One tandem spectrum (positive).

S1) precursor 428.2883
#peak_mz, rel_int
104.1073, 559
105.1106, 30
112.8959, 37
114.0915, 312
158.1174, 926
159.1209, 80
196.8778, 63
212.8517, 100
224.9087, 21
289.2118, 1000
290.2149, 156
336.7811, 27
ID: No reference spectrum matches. Formula: undetermined. By mass alone: 114.0915 C6H12NO+, 104.1073 C5H14NO+. Often a marker: 104.1073 (choline); isomers are possible. Retention time: 19 s.

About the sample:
Species: Homo sapiens
Mass spectrometer: Q Exactive
Preparation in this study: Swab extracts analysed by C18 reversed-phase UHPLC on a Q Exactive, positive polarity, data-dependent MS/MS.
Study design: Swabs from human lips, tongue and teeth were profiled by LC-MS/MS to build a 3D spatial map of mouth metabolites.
Material: mouth swab
Method: C18 RP-UHPLC, Q Exactive, positive mode
Data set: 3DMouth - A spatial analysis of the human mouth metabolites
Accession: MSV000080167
